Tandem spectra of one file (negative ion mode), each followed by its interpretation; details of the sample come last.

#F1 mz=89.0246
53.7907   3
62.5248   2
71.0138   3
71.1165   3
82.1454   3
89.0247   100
Ion formula probably C3H5O3-. A better scan would help confirm this. Retention time: 1010 s. Collision energy 40.

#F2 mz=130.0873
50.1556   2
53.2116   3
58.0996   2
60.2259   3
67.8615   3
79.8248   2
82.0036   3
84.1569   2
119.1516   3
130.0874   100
The ion is C6H12NO2-. A better scan would help confirm this. Retention time: 1010 s. Collision energy 40.

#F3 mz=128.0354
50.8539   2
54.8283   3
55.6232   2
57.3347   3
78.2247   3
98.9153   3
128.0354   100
Ion formula probably C5H6NO3-. A better scan would help confirm this. Retention time: 1012 s. Collision energy 40.

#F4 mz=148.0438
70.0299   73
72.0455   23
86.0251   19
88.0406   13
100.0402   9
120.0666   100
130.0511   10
The ion is C5H10NO2S-. Likely class: Carboxylic acids and derivatives. (p = 0.94) The spectrum may be mixed. Retention time: 1016 s. Collision energy 40.
Peak formulas, by exact mass: 70.0299: C3H4NO- (loss of C2H6OS) | 72.0455: C3H6NO- (loss of C2H4OS) | 86.0251: C3H4NO2- (loss of C2H6S) | 88.0406: C3H6NO2- (loss of C2H4S) | 100.0402: C4H6NO2- (loss of CH4S)

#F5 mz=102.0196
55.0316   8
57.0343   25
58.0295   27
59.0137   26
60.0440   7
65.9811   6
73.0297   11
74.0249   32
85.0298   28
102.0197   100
Tentatively N-formylglycine, O=CNCC(=O)O (C3H5NO3, [M-H]-). Retention time: 1016 s. Collision energy 40.

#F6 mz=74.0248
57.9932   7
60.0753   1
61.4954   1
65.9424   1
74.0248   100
C2H4NO2-; most likely C2H5NO2 as [M-H]-. No structure assigned. (p = 0.76). Retention time: 1017 s. Collision energy 40.
Peak formulas, by exact mass: 57.9932: CNO2- (loss of CH4) | 74.0248: precursor
Candidates for C2H5NO2 [M-H]-, with the chance of each: Acetohydroxamic acid, CC(=O)NO: 30% | Glycine, NCC(=O)O: 3% | none of these: 67%

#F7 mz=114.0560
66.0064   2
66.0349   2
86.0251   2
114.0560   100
C5H8NO2-; most likely C5H9NO2 as [M-H]-. No structure assigned. (p = 0.89). Retention time: 1019 s. Collision energy 40.
Peak formulas, by exact mass: 66.0349: C4H4N- (loss of CH4O2) | 86.0251: C3H4NO2- (loss of C2H4) | 114.0560: precursor

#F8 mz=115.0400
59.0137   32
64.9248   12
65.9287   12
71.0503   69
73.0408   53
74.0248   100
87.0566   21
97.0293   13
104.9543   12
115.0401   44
C5H7O3-; most likely C5H8O3 as [M-H]-. No structure assigned. Some main peaks are unassigned, so the spectrum may be mixed. Retention time: 1021 s. Collision energy 40.

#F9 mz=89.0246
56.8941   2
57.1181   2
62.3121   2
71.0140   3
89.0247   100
Ion formula probably C3H5O3-. Retention time: 1022 s. Collision energy 40.

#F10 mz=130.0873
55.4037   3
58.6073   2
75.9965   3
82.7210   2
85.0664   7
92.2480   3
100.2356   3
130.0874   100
The ion is C6H12NO2-. A better scan would help confirm this. Retention time: 1023 s. Collision energy 40.

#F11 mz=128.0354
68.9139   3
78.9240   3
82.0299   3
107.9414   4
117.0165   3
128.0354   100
Ion formula probably C5H6NO3-. Retention time: 1024 s. Collision energy 40.

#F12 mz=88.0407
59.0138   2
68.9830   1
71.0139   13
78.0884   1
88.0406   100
C3H6NO2-; most likely C3H7NO2 as [M-H]-. No structure assigned. (p = 0.88). Retention time: 1029 s. Collision energy 40.
Peak formulas, by exact mass: 59.0138: C2H3O2- (loss of CH3N) | 71.0139: C3H3O2- (loss of NH3) | 88.0406: precursor
Candidates for C3H7NO2 [M-H]-, with the chance of each: beta-Alanine, NCCC(=O)O: 48% | Alanine, CC(N)C(=O)O: 4% | none of these: 48%

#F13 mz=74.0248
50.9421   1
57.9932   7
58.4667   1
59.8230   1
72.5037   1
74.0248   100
The ion is C2H4NO2-. May be an in-source fragment. (p = 0.98). Retention time: 1030 s. Collision energy 40.
Peak formulas, by exact mass: 57.9932: CNO2- (loss of CH4) | 74.0248: precursor

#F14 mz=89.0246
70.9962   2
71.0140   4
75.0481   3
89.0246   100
Ion formula probably C3H5O3-. Retention time: 1035 s. Collision energy 40.

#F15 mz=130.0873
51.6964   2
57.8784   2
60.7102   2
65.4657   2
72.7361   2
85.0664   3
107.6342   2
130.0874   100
The ion is C6H12NO2-. A better scan would help confirm this. Retention time: 1035 s. Collision energy 40.

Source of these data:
Organism or sample type: Mus musculus
Acquired on: Thermo Q Exactive Orbitrap
Preparation in this study: T cells washed with saline, extracted in 80% methanol with three freeze-thaw cycles, overnight at -20 C; supernatant analysed by HILIC (XBridge Amide) LC-MS/MS on Q Exactive Orbitrap, polarity switching.
Study design: Untargeted metabolomics of mouse tumor antigen-specific OT-1 T cells with chronic ATF4 expression, comparing two genotypes with four biological replicates each. The study examines how sustained ATF4 activity alters T cell mitochondrial and TCA cycle metabolism.
Material: T cells
Extract: 80% methanol
Sample: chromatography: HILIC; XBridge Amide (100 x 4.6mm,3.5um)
